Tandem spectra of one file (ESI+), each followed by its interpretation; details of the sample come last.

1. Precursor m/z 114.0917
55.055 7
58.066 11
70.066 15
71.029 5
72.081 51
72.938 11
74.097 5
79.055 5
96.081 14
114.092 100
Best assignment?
Likely formula C6H11NO ([M+H]+, ion C6H12NO+). (p = 0.87). Retention time: 313 s.
Chance of each structure for C6H11NO [M+H]+: 3-iminohexan-2-one, CCCC(=N)C(C)=O 0.08; 2-Acetylpyrrolidine, CC(=O)C1CCCN1 0.05; 5-iminohexan-2-one, CC(=N)CCC(C)=O 0.03; not listed 0.84
Assigned peaks: 55.055: C4H7+; 58.066: C3H8N+; 70.066: C4H8N+; 72.081: C4H10N+; 79.055: C6H7+; 96.081: C6H10N+; 114.092: precursor

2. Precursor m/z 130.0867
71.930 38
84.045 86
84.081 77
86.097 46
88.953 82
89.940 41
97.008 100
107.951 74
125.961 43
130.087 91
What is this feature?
Likely formula C6H11NO2 ([M+H]+, ion C6H12NO2+). Retention time: 111 s.

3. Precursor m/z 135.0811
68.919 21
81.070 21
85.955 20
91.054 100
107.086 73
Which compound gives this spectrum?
Ion formula probably C9H11O+. (p = 0.81). Retention time: 287 s.
Chance of each structure for C9H10O [M+H]+: 3,4-Dimethylbenzaldehyde, Cc1ccc(C=O)cc1C 0.24; not listed 0.76
Assigned peaks: 81.070: C6H9+; 91.054: C7H7+; 107.086: C8H11+

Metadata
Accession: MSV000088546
